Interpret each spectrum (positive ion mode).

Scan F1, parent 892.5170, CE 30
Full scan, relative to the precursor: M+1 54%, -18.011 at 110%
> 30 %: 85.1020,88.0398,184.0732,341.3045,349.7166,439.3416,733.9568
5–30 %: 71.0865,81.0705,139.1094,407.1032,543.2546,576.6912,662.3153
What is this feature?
Small ions: 88.0398 C3H6NO2+, 85.1020 C6H13+, 81.0705 C6H9+, 71.0865 C5H11+. No confident formula. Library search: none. Retention 109 s.

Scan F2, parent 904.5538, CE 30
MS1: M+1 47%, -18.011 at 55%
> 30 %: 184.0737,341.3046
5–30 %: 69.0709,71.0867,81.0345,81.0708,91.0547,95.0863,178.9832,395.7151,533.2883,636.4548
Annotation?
Small ions: 95.0863 C7H11+, 91.0547 C7H7+, 81.0708 C6H9+, 81.0345 C5H5O+, 69.0709 C5H9+. No confident formula. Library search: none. Retention 109 s.

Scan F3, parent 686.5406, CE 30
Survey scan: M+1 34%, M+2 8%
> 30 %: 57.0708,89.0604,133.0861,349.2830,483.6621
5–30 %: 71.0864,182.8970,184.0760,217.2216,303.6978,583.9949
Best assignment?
Best ion formula, uncertain: C35H76NO11+. (p = 0.72). Retention 110 s.

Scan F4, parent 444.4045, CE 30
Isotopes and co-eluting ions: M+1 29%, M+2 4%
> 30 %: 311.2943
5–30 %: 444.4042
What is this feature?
Best ion formula, uncertain: C26H54NO4+. Retention 113 s.

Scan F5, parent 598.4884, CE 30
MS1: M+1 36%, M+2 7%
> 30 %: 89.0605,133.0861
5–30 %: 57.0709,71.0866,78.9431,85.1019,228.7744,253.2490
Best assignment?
[M+NH4]+ of C31H64O9; a weak lead is CCCCCCCCCCCCCCCOCCOCCOCCOCCOCCOCCOCCOCCO or something close to it. (p = 0.61). Retention 113 s.
Structure candidates for C31H64O9 [M+NH4]+, most likely first: CCCCCCCCCCCCCCCOCCOCCOCCOCCOCCOCCOCCOCCO, p=61%; none of these, p=39%

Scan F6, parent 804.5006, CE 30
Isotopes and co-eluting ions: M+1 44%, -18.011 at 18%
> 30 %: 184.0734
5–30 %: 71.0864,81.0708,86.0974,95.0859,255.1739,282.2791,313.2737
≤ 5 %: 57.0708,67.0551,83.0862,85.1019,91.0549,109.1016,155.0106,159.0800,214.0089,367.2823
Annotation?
Small ions: 95.0859 C7H11+, 86.0974 C5H12N+, 81.0708 C6H9+, 71.0864 C5H11+. No confident formula. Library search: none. Retention 114 s.

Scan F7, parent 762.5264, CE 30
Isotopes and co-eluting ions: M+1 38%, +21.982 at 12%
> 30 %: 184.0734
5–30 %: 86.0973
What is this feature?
A weak lead: PS 34:1, C40H76NO10P, [M+H]+. (p = 0.65). Retention 114 s.

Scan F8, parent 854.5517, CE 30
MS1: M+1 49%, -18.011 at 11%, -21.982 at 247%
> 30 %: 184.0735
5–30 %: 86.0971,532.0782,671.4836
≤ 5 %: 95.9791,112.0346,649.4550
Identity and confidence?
Best ion formula, uncertain: C44H82NNaO11P+. Another ion of the same compound would help confirm this. (p = 0.79). Retention 114 s.

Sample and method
Sample origin: Homo sapiens
Instrument: Thermo Q Exactive Orbitrap
Extract: methanol
Method: reversed-phase C18, positive mode
Material: whole blood
Clinical group: healthy control
Sample: chromatography: Reversed phase; Phenomenex Kinetex C18 (30 x 2.1mm,1.7um); disease state: Healthy control
Dataset: Untargeted lipidomics characterization of blood samples from patients with maple syrup urine disease (MSUD) in comparison to healthy controls
